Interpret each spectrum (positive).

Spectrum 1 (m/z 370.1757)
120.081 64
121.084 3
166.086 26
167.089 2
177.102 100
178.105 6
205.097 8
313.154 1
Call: Tentatively Gly-Phe-Phe, NCC(=O)NC(Cc1ccccc1)C(=O)NC(Cc1ccccc1)C(=O)O or a related isomer (C20H23N3O4, [M+H]+). Likely class: Carboxylic acids and derivatives. (p = 0.64). Retention time: 3.2 min.
Chance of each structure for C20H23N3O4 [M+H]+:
  0.64 Gly-Phe-Phe, NCC(=O)NC(Cc1ccccc1)C(=O)NC(Cc1ccccc1)C(=O)O
  0.05 Phe-Gly-Phe, NC(Cc1ccccc1)C(=O)NCC(=O)NC(Cc1ccccc1)C(=O)O
  0.31 not listed
Fragment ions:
  205.097: C11H13N2O2+ (loss of C9H11NO2)
  177.102: C10H13N2O+ (loss of C10H11NO3)
  166.086: C9H12NO2+
  120.081: C8H10N+

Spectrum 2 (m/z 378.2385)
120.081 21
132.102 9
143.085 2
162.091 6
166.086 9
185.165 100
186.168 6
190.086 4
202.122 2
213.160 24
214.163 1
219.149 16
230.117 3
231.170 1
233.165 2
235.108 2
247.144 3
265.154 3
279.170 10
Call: Tentatively Val-Leu-Phe, CC(C)CC(NC(=O)C(N)C(C)C)C(=O)NC(Cc1ccccc1)C(=O)O or a related isomer (C20H31N3O4, [M+H]+). Likely class: Polypeptides. (p = 0.52). Retention time: 3.2 min.
Chance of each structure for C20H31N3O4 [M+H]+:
  0.04 Val-Leu-Phe, CC(C)CC(NC(=O)C(N)C(C)C)C(=O)NC(Cc1ccccc1)C(=O)O
  0.04 Val-Ile-Phe, CCC(C)C(NC(=O)C(N)C(C)C)C(=O)NC(Cc1ccccc1)C(=O)O
  0.04 Ile-Val-Phe, CCC(C)C(N)C(=O)NC(C(=O)NC(Cc1ccccc1)C(=O)O)C(C)C
  0.03 Leu-Val-Phe, CC(C)CC(N)C(=O)NC(C(=O)NC(Cc1ccccc1)C(=O)O)C(C)C
  0.85 not listed
Fragment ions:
  279.170: C15H23N2O3+ (loss of C5H9NO)
  219.149: C13H19N2O+ (loss of C7H13NO3)
  213.160: C11H21N2O2+ (loss of C9H11NO2)
  190.086: C11H12NO2+ (loss of C9H20N2O2)
  185.165: C10H21N2O+ (loss of C10H11NO3)
  166.086: C9H12NO2+
  162.091: C10H12NO+
  132.102: C6H14NO2+
  120.081: C8H10N+

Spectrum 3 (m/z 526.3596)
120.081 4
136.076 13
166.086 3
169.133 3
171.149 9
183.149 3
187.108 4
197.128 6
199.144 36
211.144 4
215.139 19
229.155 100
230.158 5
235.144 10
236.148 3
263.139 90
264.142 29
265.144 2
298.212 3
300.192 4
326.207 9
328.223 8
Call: Best ion formula, uncertain: C26H48N5O6+. (p = 0.51). Retention time: 3.2 min.
Fragment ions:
  328.223: C16H30N3O4+ (loss of C10H18N2O2)
  326.207: C16H28N3O4+
  263.139: C14H19N2O3+
  235.144: C13H19N2O2+
  229.155: C11H21N2O3+
  215.139: C10H19N2O3+
  199.144: C10H19N2O2+
  197.128: C10H17N2O2+
  171.149: C9H19N2O+
  136.076: C8H10NO+
  120.081: C8H10N+

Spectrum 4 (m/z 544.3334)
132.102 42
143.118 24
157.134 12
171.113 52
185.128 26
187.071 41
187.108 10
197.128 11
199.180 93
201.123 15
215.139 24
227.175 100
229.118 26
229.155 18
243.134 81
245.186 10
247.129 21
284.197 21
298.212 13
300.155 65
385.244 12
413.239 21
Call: Fragments with one fitting formula: 157.134 C8H17N2O+. Retention time: 3.3 min.

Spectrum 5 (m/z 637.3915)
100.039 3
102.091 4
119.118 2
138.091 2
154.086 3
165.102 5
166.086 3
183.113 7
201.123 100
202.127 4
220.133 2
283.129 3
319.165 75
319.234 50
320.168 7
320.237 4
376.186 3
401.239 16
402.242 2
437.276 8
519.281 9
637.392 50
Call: [M+H]+ of C31H52N6O8; best candidate, uncertain: legonoxamine A, NCCCCCN(O)C(=O)CCC(=O)NCCCCCN(O)C(=O)CCC(=O)NCCCCCN(O)C(=O)Cc1ccccc1. Likely class: Benzene and substituted derivatives. (p = 0.56). Retention time: 3.3 min.
Chance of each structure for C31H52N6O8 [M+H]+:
  0.56 legonoxamine A, NCCCCCN(O)C(=O)CCC(=O)NCCCCCN(O)C(=O)CCC(=O)NCCCCCN(O)C(=O)Cc1ccccc1
  0.44 not listed
Fragment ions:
  637.392: C31H53N6O8+ precursor
  519.281: C26H39N4O7+ (loss of C5H14N2O)
  437.276: C22H37N4O5+
  401.239: C18H33N4O6+
  319.234: C14H31N4O4+
  201.123: C9H17N2O3+
  183.113: C9H15N2O2+
  165.102: C9H13N2O+

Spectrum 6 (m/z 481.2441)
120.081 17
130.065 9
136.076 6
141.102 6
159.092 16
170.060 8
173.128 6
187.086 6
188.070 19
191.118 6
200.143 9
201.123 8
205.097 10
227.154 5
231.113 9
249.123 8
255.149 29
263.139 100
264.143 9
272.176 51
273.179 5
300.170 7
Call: Fragments with one fitting formula: 159.092 C10H11N2+, 130.065 C9H8N+, 120.081 C8H10N+. Possible markers: 159.092 (tryptophan immonium), 120.081 (phenylalanine immonium). Tentative formulas, best first: C26H33N4O5+, score 0.11. Retention time: 3.3 min.

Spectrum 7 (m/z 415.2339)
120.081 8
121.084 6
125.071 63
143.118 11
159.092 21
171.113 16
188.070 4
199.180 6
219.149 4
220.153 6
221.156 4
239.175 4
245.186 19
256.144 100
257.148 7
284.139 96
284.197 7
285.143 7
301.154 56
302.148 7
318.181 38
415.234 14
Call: Tentatively CCC(C)C(NC(=O)C(Cc1c[nH]c2ccccc12)NC(=O)C1CCCN1)C(=O)O or a related isomer (C22H30N4O4, [M+H]+). Likely class: Carboxylic acids and derivatives. (p = 0.51). Retention time: 3.3 min.
Fragment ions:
  415.234: C22H31N4O4+ precursor
  318.181: C17H24N3O3+ (loss of C5H7NO)
  301.154: C17H21N2O3+ (loss of C5H10N2O)
  284.197: C14H26N3O3+ (loss of C8H5NO)
  284.139: C16H18N3O2+ (loss of C6H13NO2)
  256.144: C15H18N3O+ (loss of C7H13NO3)
  245.186: C12H25N2O3+ (loss of C10H6N2O)
  239.175: C13H23N2O2+ (loss of C9H8N2O2)
  219.149: C13H19N2O+ (loss of C9H12N2O3)
  199.180: C11H23N2O+
  188.070: C11H10NO2+
  171.113: C8H15N2O2+
  159.092: C10H11N2+
  143.118: C7H15N2O+
  125.071: C6H9N2O+
  120.081: C8H10N+

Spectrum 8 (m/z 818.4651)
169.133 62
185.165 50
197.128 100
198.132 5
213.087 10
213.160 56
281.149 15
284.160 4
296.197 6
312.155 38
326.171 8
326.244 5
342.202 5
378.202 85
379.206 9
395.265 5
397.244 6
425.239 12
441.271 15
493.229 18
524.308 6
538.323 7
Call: Best ion formula, uncertain: C40H64N7O11+. (p = 0.56). Retention time: 3.3 min.
Fragment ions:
  493.229: C23H33N4O8+
  326.244: C17H32N3O3+
  296.197: C15H26N3O3+
  213.160: C11H21N2O2+
  213.087: C9H13N2O4+
  197.128: C10H17N2O2+
  185.165: C10H21N2O+
  169.133: C9H17N2O+

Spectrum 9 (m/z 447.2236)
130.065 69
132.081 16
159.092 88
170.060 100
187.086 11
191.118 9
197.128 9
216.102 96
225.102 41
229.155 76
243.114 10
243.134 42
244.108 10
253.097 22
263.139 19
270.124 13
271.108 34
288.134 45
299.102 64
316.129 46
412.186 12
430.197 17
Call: Ion C22H31N4O6+, likely [M+H]+ of C22H30N4O6; structure open. (p = 0.95). Retention time: 3.3 min.
Chance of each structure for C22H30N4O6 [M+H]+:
  0.13 CC(C)CC(NC(=O)C(CCC(=O)O)NC(=O)C(N)Cc1c[nH]c2ccccc12)C(=O)O
  0.07 CCC(C)C(NC(=O)C(CCC(=O)O)NC(=O)C(N)Cc1c[nH]c2ccccc12)C(=O)O
  0.80 not listed
Fragment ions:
  430.197: C22H28N3O6+ (loss of NH3)
  412.186: C22H26N3O5+ (loss of H2O + NH3)
  316.129: C16H18N3O4+ (loss of C6H13NO2)
  299.102: C16H15N2O4+ (loss of C6H16N2O2)
  288.134: C15H18N3O3+ (loss of C7H13NO3)
  271.108: C15H15N2O3+ (loss of C7H16N2O3)
  270.124: C15H16N3O2+ (loss of C7H15NO4)
  263.139: C14H19N2O3+ (loss of C8H12N2O3)
  253.097: C15H13N2O2+ (loss of C7H18N2O4)
  244.108: C13H14N3O2+
  243.134: C11H19N2O4+
  243.114: C14H15N2O2+
  229.155: C11H21N2O3+
  225.102: C14H13N2O+
  216.102: C13H14NO2+
  197.128: C10H17N2O2+
  191.118: C11H15N2O+
  187.086: C11H11N2O+
  170.060: C11H8NO+
  159.092: C10H11N2+
  132.081: C9H10N+
  130.065: C9H8N+

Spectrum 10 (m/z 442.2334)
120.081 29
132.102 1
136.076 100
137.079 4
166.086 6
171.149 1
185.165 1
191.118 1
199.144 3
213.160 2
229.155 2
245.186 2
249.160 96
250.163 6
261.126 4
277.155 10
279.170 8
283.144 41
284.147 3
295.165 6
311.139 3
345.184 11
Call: Ion C24H32N3O5+, likely [M+H]+ of C24H31N3O5; structure open. Likely class: Carboxylic acids and derivatives. (p = 0.93). Retention time: 3.4 min.
Chance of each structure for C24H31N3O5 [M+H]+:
  0.09 Tyr-Phe-Leu, CC(C)CC(NC(=O)C(Cc1ccccc1)NC(=O)C(N)Cc1ccc(O)cc1)C(=O)O
  0.08 Phe-Tyr-Leu, CC(C)CC(NC(=O)C(Cc1ccc(O)cc1)NC(=O)C(N)Cc1ccccc1)C(=O)O
  0.06 Phe-Tyr-Ile, CCC(C)C(NC(=O)C(Cc1ccc(O)cc1)NC(=O)C(N)Cc1ccccc1)C(=O)O
  0.04 Tyr-Phe-Ile, CCC(C)C(NC(=O)C(Cc1ccccc1)NC(=O)C(N)Cc1ccc(O)cc1)C(=O)O
  0.73 not listed
Fragment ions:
  345.184: C22H23N3O+•
  295.165: C15H23N2O4+ (loss of C9H9NO)
  283.144: C17H19N2O2+ (loss of C7H13NO3)
  279.170: C15H23N2O3+ (loss of C9H9NO2)
  277.155: C15H21N2O3+ (loss of C9H11NO2)
  249.160: C14H21N2O2+ (loss of C10H11NO3)
  166.086: C9H12NO2+
  136.076: C8H10NO+
  120.081: C8H10N+

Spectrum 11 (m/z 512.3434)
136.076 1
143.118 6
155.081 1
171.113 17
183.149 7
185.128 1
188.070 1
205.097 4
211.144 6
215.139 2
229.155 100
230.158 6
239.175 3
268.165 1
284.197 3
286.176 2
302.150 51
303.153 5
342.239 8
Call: Best ion formula, uncertain: C25H46N5O6+. (p = 0.58). Retention time: 3.4 min.
Fragment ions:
  342.239: C17H32N3O4+ (loss of C8H14N2O2)
  229.155: C11H21N2O3+
  211.144: C11H19N2O2+
  205.097: C11H13N2O2+
  183.149: C10H19N2O+
  171.113: C8H15N2O2+
  143.118: C7H15N2O+

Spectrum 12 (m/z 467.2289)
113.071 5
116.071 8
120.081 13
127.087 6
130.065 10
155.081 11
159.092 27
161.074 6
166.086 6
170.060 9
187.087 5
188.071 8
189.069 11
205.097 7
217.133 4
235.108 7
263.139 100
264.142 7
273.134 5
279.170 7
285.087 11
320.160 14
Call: Ion C25H31N4O5+, likely [M+H]+ of C25H30N4O5; structure open. (p = 0.81). Retention time: 3.4 min.
Chance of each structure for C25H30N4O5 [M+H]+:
  0.22 NC(Cc1ccccc1)C(=O)NCC(=O)N1CCCC1C(=O)NC(Cc1ccccc1)C(=O)O (in silico)
  0.78 not listed
Fragment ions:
  320.160: C16H22N3O4+ (loss of C9H9NO)
  285.087: C15H13N2O4+ (loss of C10H18N2O)
  279.170: C15H23N2O3+ (loss of C10H8N2O2)
  273.134: C14H17N4O2+ (loss of C11H14O3)
  263.139: C14H19N2O3+
  235.108: C12H15N2O3+
  217.133: C13H17N2O+
  205.097: C11H13N2O2+
  189.069: C15H9+
  188.071: C11H10NO2+
  187.087: C11H11N2O+
  170.060: C11H8NO+
  166.086: C9H12NO2+
  159.092: C10H11N2+
  155.081: C7H11N2O2+
  130.065: C9H8N+
  127.087: C6H11N2O+
  120.081: C8H10N+
  116.071: C5H10NO2+
  113.071: C5H9N2O+

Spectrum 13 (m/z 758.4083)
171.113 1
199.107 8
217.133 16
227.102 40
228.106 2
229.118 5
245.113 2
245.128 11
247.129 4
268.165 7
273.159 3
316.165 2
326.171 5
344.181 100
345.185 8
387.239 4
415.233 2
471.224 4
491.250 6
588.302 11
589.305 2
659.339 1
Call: Ion C37H56N7O10+, likely [M+H]+ of C37H55N7O10; structure open. Likely class: Carboxylic acids and derivatives. (p = 0.87). Retention time: 3.4 min.
Chance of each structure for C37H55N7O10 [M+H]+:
  0.22 CC(NC(=O)C(N)C(C)C)C(=O)N1CCCC1C(=O)NC(Cc1ccccc1)C(=O)N1CCCC1C(=O)NC(CCC(=O)O)C(=O)NC(C(=O)O)C(C)C (in silico)
  0.78 not listed
Fragment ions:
  588.302: C29H42N5O8+ (loss of C8H14N2O2)
  491.250: C24H35N4O7+
  268.165: C13H22N3O3+
  245.128: C14H17N2O2+
  229.118: C10H17N2O4+
  227.102: C10H15N2O4+
  217.133: C13H17N2O+
  199.107: C9H15N2O3+

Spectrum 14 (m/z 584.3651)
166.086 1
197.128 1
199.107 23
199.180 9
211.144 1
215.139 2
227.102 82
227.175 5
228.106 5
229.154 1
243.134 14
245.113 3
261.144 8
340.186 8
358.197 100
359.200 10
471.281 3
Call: No confident match or formula. Retention time: 3.4 min.

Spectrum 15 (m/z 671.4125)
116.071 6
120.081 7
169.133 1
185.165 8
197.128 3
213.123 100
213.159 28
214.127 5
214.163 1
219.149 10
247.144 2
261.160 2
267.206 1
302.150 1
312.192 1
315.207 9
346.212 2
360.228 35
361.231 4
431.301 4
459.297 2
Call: Fragments with one fitting formula: 120.081 C8H10N+, 116.071 C5H10NO2+. Retention time: 3.4 min.

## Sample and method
Sample origin: Streptomyces sp.
MS platform: Q Exactive
Study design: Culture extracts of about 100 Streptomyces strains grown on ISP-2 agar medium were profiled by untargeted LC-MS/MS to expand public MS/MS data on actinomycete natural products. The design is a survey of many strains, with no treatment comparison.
Sample metadata: method: C18 reversed phase, positive mode DDA, Q Exactive; extract: methanol; time: 14 days; medium: ISP-2 agar; material: culture extract
Project: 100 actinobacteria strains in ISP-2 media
Tags: Streptomyces, Natural Products, Actinobacteria
